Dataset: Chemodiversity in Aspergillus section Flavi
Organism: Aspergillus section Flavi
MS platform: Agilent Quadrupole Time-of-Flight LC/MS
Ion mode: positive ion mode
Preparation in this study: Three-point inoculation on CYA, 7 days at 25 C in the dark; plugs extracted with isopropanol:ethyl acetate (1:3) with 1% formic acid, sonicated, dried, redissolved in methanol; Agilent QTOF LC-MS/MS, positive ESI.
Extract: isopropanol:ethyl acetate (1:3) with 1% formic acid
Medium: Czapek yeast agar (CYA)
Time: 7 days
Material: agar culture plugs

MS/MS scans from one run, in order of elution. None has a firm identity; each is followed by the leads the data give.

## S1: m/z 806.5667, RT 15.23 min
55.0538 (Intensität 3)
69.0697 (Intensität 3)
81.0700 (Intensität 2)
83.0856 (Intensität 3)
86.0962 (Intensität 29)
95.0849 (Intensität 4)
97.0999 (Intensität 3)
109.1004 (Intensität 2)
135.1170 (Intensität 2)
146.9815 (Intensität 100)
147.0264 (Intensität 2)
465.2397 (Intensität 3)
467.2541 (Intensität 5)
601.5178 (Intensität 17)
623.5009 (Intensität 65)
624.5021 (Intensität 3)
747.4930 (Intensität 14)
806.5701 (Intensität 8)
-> Ion C44H82NNaO8P+, likely [M+Na]+ of C44H82NO8P; structure open. Likely class: Glycerophospholipids.
Peak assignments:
86.0962: C5H12N+
146.9815: C2H5NaO4P+
747.4930: C41H73NaO8P+
806.5701: C44H82NNaO8P+ precursor

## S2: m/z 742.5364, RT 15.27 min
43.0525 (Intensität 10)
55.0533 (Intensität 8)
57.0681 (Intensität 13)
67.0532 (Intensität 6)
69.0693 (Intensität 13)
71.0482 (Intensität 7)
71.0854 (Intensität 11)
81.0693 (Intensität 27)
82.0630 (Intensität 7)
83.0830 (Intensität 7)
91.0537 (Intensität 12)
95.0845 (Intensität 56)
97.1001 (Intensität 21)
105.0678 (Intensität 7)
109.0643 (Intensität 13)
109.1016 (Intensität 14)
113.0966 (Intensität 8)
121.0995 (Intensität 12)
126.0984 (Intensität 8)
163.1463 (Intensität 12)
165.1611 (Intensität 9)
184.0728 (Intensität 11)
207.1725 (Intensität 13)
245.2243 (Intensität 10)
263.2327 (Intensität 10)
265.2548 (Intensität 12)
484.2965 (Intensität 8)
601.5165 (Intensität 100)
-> Composition C41H77NO8P+; not identified further. Likely class: Glycerophospholipids. This scan alone may not settle the call.
Peak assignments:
55.0533: C4H7+
67.0532: C5H7+
69.0693: C5H9+
71.0482: C4H7O+
71.0854: C5H11+
81.0693: C6H9+
91.0537: C7H7+
95.0845: C7H11+
97.1001: C7H13+
109.0643: C7H9O+
109.1016: C8H13+
113.0966: C7H13O+
184.0728: C5H15NO4P+
245.2243: C18H29+
601.5165: C39H69O4+

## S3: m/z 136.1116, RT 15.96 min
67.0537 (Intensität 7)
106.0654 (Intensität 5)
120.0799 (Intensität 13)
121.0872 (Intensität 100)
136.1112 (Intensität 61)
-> Composition C9H14N+; not identified further. This scan alone may not settle the call.

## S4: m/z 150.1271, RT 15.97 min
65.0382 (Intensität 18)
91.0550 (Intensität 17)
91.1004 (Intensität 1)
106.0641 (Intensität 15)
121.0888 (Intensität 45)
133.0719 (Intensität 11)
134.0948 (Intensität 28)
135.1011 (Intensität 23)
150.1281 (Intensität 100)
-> Composition C10H16N+; not identified further. This scan alone may not settle the call.

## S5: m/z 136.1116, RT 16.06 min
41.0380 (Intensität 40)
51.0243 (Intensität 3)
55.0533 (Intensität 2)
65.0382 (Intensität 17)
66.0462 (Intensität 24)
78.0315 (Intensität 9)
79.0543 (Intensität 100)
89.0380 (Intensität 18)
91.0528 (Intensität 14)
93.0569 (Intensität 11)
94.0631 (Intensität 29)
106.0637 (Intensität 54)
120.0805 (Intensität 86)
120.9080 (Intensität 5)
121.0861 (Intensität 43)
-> Composition C9H14N+; not identified further. This scan alone may not settle the call.
Peak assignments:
41.0380: C3H5+
65.0382: C5H5+
79.0543: C6H7+
93.0569: C6H7N+•
120.0805: C8H10N+

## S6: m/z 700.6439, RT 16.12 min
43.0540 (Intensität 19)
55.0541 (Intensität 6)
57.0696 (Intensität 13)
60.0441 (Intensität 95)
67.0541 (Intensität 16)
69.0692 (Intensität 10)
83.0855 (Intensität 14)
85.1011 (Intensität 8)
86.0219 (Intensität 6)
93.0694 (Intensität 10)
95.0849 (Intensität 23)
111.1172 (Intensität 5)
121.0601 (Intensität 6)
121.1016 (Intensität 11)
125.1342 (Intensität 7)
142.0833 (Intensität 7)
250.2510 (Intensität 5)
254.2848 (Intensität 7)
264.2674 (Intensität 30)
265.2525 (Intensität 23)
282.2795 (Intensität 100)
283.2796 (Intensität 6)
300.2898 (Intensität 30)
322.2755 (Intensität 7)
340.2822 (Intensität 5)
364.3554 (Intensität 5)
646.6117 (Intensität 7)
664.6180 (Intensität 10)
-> A weak lead: Cer 42:0;O5, C42H85NO6, [M+H]+.
Peak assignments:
43.0540: C3H7+
55.0541: C4H7+
57.0696: C4H9+
60.0441: C2H6NO+
67.0541: C5H7+
69.0692: C5H9+
83.0855: C6H11+
85.1011: C6H13+
93.0694: C7H9+
95.0849: C7H11+
111.1172: C8H15+
121.1016: C9H13+
250.2510: C17H32N+
254.2848: C17H36N+
264.2674: C18H34N+
265.2525: C18H33O+
282.2795: C18H36NO+
300.2898: C18H38NO2+
340.2822: C20H38NO3+
364.3554: C24H46NO+
646.6117: C42H80NO3+

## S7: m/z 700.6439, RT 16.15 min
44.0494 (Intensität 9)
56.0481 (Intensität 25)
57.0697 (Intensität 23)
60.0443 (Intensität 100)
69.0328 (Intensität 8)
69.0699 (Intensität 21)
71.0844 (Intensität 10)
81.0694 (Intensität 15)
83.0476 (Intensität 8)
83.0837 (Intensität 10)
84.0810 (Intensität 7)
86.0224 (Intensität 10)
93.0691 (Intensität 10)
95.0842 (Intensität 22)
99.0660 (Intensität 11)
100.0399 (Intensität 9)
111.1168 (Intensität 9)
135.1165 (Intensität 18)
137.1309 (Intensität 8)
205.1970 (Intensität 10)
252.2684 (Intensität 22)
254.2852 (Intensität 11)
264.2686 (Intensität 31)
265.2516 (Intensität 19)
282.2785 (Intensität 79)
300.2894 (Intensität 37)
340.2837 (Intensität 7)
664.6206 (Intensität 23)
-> A weak lead: Cer 42:0;O5, C42H85NO6, [M+H]+.
Peak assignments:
44.0494: C2H6N+
57.0697: C4H9+
60.0443: C2H6NO+
69.0328: C4H5O+
69.0699: C5H9+
71.0844: C5H11+
81.0694: C6H9+
84.0810: C5H10N+
93.0691: C7H9+
100.0399: C4H6NO2+
111.1168: C8H15+
135.1165: C10H15+
252.2684: C17H34N+
264.2686: C18H34N+
265.2516: C18H33O+
282.2785: C18H36NO+
300.2894: C18H38NO2+
340.2837: C20H38NO3+
664.6206: C42H82NO4+

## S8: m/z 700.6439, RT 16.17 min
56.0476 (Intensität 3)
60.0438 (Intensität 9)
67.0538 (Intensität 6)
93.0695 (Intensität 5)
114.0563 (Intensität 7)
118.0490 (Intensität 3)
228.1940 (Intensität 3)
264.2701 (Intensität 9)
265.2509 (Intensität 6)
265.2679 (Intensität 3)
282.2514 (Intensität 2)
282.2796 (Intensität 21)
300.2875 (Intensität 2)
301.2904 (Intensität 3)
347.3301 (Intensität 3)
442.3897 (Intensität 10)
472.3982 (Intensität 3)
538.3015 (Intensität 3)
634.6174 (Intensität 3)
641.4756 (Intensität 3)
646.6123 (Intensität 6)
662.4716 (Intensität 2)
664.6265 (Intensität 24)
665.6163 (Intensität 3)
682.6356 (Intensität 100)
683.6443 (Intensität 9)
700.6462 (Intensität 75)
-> A weak lead: Cer 42:0;O5, C42H85NO6, [M+H]+.
Peak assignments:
60.0438: C2H6NO+
67.0538: C5H7+
93.0695: C7H9+
265.2509: C18H33O+
282.2796: C18H36NO+
442.3897: C26H52NO4+
646.6123: C42H80NO3+
682.6356: C42H84NO5+
700.6462: C42H86NO6+ precursor

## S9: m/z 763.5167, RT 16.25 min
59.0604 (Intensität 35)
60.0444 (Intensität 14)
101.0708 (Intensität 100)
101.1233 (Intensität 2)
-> Low-mass fragments fit 101.0708 C4H9N2O+, 60.0444 C2H6NO+, 59.0604 C2H7N2+. Formula: undetermined. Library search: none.

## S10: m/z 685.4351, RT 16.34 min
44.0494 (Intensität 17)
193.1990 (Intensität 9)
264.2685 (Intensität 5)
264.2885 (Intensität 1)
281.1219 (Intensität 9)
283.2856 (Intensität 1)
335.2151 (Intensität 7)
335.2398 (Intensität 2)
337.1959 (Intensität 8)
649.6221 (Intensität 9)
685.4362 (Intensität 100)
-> Composition C42H63NaO4P+; not identified further. Another ion of the same compound would help confirm this.

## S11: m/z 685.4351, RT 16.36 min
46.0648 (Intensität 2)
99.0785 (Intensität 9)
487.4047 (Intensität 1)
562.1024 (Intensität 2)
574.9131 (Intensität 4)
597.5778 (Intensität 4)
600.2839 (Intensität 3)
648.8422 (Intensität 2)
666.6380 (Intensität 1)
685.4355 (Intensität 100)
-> Ion formula probably C42H63NaO4P+. Another ion of the same compound would help confirm this.

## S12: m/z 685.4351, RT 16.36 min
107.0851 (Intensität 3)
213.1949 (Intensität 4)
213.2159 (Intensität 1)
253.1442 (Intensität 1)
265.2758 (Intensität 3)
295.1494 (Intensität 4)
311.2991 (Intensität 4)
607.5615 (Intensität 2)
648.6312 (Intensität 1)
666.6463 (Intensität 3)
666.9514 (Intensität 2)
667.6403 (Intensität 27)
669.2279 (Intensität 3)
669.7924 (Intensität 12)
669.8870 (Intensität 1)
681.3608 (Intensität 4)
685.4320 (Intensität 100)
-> Composition C42H63NaO4P+; not identified further. Another ion of the same compound would help confirm this.

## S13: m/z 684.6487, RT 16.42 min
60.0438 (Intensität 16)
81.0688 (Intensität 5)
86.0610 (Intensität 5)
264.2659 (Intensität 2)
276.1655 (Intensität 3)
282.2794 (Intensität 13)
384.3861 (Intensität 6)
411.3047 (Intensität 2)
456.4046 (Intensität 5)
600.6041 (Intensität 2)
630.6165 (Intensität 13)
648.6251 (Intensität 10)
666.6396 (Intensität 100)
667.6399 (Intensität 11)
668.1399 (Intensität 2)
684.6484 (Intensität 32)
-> A weak lead: Cer 42:0;O4, C42H85NO5, [M+H]+.
Peak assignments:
60.0438: C2H6NO+
81.0688: C6H9+
282.2794: C18H36NO+
456.4046: C27H54NO4+
630.6165: C42H80NO2+
648.6251: C42H82NO3+
666.6396: C42H84NO4+
684.6484: C42H86NO5+ precursor

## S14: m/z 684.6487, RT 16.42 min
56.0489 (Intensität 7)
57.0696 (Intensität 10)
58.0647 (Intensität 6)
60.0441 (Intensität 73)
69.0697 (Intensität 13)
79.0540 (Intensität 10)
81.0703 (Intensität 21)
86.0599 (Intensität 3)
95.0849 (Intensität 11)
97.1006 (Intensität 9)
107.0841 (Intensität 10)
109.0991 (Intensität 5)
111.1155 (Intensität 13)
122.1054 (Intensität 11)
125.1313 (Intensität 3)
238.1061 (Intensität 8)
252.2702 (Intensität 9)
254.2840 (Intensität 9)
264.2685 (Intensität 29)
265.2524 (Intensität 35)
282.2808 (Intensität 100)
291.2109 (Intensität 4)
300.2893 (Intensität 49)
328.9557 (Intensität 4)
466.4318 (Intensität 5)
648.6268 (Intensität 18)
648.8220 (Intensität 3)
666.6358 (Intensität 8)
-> Composition C42H86NO5+; not identified further. Likely class: Sphingolipids.
Peak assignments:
56.0489: C3H6N+
57.0696: C4H9+
58.0647: C3H8N+
60.0441: C2H6NO+
69.0697: C5H9+
79.0540: C6H7+
81.0703: C6H9+
95.0849: C7H11+
97.1006: C7H13+
254.2840: C17H36N+
264.2685: C18H34N+
265.2524: C18H33O+
300.2893: C18H38NO2+
648.6268: C42H82NO3+
666.6358: C42H84NO4+

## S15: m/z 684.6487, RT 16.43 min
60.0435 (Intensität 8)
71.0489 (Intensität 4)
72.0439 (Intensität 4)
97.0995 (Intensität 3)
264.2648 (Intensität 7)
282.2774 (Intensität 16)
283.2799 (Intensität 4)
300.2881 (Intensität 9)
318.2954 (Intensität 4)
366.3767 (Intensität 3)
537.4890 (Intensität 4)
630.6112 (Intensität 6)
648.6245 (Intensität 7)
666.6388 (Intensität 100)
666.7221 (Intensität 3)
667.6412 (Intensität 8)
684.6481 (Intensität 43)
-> A weak lead: Cer 42:0;O4, C42H85NO5, [M+H]+.
Peak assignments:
60.0435: C2H6NO+
72.0439: C3H6NO+
282.2774: C18H36NO+
300.2881: C18H38NO2+
648.6245: C42H82NO3+
666.6388: C42H84NO4+
684.6481: C42H86NO5+ precursor

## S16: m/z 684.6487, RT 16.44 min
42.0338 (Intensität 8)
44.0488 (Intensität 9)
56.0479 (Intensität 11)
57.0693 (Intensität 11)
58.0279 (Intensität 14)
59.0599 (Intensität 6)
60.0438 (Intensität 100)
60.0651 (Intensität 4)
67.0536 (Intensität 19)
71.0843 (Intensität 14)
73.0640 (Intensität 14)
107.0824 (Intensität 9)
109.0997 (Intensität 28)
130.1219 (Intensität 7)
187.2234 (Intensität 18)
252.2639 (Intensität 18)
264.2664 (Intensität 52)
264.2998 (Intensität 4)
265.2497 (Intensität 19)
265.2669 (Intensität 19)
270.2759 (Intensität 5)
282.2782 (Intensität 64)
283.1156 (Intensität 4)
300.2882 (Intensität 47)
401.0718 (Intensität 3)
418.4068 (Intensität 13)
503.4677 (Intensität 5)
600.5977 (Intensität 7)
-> Probably Cer 42:0;O4, C42H85NO5, as [M+H]+.
Peak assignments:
42.0338: C2H4N+
44.0488: C2H6N+
57.0693: C4H9+
58.0279: C2H4NO+
60.0438: C2H6NO+
67.0536: C5H7+
73.0640: C4H9O+
130.1219: C7H16NO+
264.2664: C18H34N+
282.2782: C18H36NO+
300.2882: C18H38NO2+
503.4677: C30H63O5+

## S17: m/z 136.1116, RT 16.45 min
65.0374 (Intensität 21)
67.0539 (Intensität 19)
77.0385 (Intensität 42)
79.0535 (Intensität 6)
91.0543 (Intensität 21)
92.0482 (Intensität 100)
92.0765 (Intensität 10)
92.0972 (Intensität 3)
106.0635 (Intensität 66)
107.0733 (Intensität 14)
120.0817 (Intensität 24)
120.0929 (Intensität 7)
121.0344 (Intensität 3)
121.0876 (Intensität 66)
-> Composition C9H14N+; not identified further. This scan alone may not settle the call.
Peak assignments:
67.0539: C5H7+
77.0385: C6H5+
79.0535: C6H7+
91.0543: C7H7+
92.0482: C6H6N+
107.0733: C7H9N+•
121.0876: C8H11N+•

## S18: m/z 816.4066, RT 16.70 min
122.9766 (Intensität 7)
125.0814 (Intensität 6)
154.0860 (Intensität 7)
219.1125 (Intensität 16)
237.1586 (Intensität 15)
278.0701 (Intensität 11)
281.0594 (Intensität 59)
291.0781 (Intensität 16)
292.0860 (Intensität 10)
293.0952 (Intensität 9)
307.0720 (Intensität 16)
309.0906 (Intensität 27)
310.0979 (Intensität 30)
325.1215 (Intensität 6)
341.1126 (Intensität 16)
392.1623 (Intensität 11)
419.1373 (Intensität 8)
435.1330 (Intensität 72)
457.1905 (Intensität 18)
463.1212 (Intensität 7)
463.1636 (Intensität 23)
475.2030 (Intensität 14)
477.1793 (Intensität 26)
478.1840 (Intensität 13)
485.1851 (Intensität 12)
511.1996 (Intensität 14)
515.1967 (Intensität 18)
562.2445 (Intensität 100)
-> Low-mass fragments fit 154.0860 C8H12NO2+, 125.0814 C5H9N4+. Formula: undetermined. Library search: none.

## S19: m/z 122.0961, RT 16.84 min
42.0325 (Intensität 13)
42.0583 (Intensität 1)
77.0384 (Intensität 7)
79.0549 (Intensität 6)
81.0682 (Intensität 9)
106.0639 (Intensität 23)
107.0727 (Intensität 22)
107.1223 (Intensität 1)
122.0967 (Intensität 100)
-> Composition C8H12N+; not identified further.
